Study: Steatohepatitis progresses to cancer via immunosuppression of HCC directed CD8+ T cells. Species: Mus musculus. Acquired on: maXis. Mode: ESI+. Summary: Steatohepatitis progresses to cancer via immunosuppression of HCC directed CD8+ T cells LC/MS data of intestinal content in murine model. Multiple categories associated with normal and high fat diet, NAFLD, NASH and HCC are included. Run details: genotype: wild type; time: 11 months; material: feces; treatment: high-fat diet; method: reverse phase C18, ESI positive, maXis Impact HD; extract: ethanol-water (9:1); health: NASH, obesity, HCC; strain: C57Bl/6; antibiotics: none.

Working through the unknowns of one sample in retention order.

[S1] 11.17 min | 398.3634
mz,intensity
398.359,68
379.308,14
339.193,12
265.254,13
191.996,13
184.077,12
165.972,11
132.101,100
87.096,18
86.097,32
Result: [M+H]+ of C24H47NO3; a weak lead is 4-methyl-2-(octadecanoylamino)pentanoic acid, CCCCCCCCCCCCCCCCCC(=O)NC(CC(C)C)C(=O)O or something close to it.

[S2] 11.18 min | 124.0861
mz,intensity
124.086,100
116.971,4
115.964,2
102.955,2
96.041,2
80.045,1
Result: Ion formula probably C6H10N3+. A better scan would help confirm this.

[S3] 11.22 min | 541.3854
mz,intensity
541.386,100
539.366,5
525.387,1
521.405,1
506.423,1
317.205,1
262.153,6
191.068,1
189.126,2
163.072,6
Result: Ion formula probably C34H53O5+. A better scan would help confirm this.

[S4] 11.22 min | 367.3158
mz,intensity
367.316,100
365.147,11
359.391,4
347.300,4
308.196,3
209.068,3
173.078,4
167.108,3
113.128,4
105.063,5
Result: Ion formula probably C21H44NaO3+. A better scan would help confirm this.

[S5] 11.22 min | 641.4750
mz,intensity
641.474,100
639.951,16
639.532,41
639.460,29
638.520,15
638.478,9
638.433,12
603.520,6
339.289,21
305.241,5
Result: Ion formula probably C40H65O6+. A better scan would help confirm this.

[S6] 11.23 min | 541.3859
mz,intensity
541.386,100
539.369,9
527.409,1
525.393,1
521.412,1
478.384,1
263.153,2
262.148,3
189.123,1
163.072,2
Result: Ion formula probably C34H53O5+. A better scan would help confirm this.

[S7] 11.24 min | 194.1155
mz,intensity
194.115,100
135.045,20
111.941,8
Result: Ion formula C11H16NO2+; adduct and structure open. A better scan would help confirm this.

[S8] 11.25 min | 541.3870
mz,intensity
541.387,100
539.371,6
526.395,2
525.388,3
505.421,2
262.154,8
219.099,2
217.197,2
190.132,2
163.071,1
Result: Ion formula probably C34H53O5+. A better scan would help confirm this.

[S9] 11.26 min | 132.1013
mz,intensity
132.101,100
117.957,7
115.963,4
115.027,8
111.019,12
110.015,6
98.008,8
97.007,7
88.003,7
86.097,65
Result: [M+H]+ of C6H13NO2; a weak lead is Leucine, CC(C)CC(N)C(=O)O or something close to it. Likely class: Carboxylic acids and derivatives. A better scan would help confirm this. Estimated probability 0.58.
Fragment ions: 86.097 C5H12N+ loss of CH2O2; 132.101 precursor
Possible structures for C6H13NO2 [M+H]+ (probability): Leucine, CC(C)CC(N)C(=O)O 58%; Isoleucine, CCC(C)C(N)C(=O)O 8%; something else 34%

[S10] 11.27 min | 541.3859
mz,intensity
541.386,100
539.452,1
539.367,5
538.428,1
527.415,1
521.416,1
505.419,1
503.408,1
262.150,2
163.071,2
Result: Ion formula probably C34H53O5+. A better scan would help confirm this.

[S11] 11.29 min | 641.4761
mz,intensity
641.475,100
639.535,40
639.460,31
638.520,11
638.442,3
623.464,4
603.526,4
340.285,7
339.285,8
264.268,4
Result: Ion formula probably C40H65O6+.

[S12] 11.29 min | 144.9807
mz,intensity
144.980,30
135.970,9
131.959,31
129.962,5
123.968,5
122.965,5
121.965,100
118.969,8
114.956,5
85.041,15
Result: Reads as inorganic or metal-containing ion. A better scan would help confirm this. Estimated probability 0.78.

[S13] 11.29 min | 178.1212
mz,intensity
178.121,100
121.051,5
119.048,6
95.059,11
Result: C11H16NO+; most likely C11H15NO as [M+H]+. No structure assigned. A better scan would help confirm this. Estimated probability 0.80.
Fragment ions: 119.048 C8H7O+ loss of C3H9N; 178.121 precursor

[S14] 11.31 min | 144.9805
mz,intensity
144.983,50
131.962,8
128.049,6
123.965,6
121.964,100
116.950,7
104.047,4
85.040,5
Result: Reads as inorganic or metal-containing ion. A better scan would help confirm this. Estimated probability 0.78.

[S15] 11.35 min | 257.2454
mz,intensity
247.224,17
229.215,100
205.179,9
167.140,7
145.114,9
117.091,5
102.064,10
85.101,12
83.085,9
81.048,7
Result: Precursor loses C2H4 to 229.215. Low-mass fragments fit 85.101 C6H13+, 83.085 C6H11+. Ranked ion formulas (unconfirmed): C16H33O2+ 0.50. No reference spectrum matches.

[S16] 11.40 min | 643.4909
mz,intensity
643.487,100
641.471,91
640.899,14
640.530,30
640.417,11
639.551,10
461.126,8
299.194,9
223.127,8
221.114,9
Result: Ion formula probably C38H68NaO6+. A better scan would help confirm this.

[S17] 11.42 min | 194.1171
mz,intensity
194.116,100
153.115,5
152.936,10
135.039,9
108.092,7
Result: Ion formula probably C11H16NO2+.

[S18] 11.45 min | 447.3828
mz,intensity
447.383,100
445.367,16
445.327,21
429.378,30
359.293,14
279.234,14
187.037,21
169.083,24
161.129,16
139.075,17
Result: Ion formula probably C29H51O3+. A better scan would help confirm this.

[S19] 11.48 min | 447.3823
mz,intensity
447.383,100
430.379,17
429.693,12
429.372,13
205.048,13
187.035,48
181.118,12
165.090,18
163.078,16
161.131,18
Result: C29H51O3+; most likely C29H50O3 as [M+H]+. No structure assigned.

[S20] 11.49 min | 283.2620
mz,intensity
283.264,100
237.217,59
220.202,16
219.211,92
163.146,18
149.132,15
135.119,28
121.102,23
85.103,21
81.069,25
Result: A weak lead: FA 16:1 ethyl ester, C18H34O2, [M+H]+. A better scan would help confirm this. Estimated probability 0.68.
Fragment ions: 81.069 C6H9+; 121.102 C9H13+; 149.132 C11H17+; 219.211 C16H27+ loss of C2H8O2; 283.264 precursor

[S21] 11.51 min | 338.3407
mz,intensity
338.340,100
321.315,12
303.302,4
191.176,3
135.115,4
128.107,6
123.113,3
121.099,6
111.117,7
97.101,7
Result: Probably FA 22:1 amide, C22H43NO, as [M+H]+. Estimated probability 0.75.
Fragment ions: 97.101 C7H13+; 111.117 C8H15+; 121.099 C9H13+; 128.107 C7H14NO+; 135.115 C10H15+; 303.302 C22H39+ loss of H2O + NH3; 321.315 C22H41O+ loss of NH3; 338.340 precursor

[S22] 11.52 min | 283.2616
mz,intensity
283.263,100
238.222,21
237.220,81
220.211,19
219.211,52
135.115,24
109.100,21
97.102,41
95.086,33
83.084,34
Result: A weak lead: FA 16:1 ethyl ester, C18H34O2, [M+H]+. Estimated probability 0.52.
Fragment ions: 83.084 C6H11+; 95.086 C7H11+; 97.102 C7H13+; 109.100 C8H13+; 135.115 C10H15+; 219.211 C16H27+ loss of C2H8O2; 237.220 C16H29O+ loss of C2H6O; 283.263 precursor

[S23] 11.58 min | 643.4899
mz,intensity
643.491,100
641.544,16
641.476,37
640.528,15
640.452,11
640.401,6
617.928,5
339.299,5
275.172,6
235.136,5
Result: Ion formula probably C38H68NaO6+. A better scan would help confirm this.

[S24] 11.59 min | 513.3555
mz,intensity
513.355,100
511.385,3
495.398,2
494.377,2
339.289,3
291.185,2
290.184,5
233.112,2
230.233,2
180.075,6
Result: No confident formula. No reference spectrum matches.

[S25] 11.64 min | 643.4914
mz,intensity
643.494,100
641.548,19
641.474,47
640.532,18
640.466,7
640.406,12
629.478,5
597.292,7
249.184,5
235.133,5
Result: Ion formula probably C38H68NaO6+. A better scan would help confirm this.

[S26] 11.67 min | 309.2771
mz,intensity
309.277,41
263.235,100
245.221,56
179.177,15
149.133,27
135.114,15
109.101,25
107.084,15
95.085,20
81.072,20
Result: Ion formula C20H37O2+; adduct and structure open. Estimated probability 0.98.
Fragment ions: 95.085 C7H11+; 107.084 C8H11+; 109.101 C8H13+; 149.133 C11H17+; 179.177 C13H23+; 263.235 C18H31O+ loss of C2H6O; 309.277 precursor

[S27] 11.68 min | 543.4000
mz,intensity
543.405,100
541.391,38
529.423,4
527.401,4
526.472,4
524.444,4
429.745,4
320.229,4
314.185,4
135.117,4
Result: Low-mass fragments fit 135.117 C10H15+. No confident formula. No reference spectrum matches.

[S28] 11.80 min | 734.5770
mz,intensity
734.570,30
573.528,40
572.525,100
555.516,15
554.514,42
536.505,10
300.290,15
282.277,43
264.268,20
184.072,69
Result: Precursor loses C6H10O5 to 572.525, C6H12O6 to 554.514. No confident formula. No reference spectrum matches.

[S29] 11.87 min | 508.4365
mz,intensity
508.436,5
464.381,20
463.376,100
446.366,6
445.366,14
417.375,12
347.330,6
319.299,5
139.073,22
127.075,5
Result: Precursor loses C2H7N to 463.376, C3H9NO2 to 417.375. Ranked ion formulas (unconfirmed): C31H58NO4+ 0.54. Assuming C31H58NO4+: main product ions: 463.376 C29H51O4+, 445.366 C29H49O3+, 417.375 C28H49O2+, 347.330 C24H43O+, 319.299 C22H39O+, 139.073 C8H11O2+, 127.075 C7H11O2+. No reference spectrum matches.

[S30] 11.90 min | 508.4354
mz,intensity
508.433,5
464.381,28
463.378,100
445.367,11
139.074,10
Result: Precursor loses C2H7N to 463.378. Ranked ion formulas (unconfirmed): C31H58NO4+ 0.67. Assuming C31H58NO4+: fragments: 463.378 C29H51O4+, 445.367 C29H49O3+, 139.074 C8H11O2+. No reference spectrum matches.

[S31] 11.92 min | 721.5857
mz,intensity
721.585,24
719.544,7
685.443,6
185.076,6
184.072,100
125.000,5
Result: C39H82N2O7P+; most likely C39H81N2O7P as [M+H]+. No structure assigned. Estimated probability 0.81.
Fragment ions: 125.000 C2H6O4P+; 184.072 C5H15NO4P+; 721.585 precursor

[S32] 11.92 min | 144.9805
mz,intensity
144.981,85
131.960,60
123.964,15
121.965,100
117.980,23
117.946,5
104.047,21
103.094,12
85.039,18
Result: Reads as inorganic or metal-containing ion. Estimated probability 0.80.

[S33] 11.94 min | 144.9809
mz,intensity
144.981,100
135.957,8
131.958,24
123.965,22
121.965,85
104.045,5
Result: Reads as inorganic or metal-containing ion. Estimated probability 0.80.

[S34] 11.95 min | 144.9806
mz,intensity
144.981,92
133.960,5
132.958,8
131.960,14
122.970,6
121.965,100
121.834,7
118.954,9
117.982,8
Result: Reads as inorganic or metal-containing ion. Estimated probability 0.80.
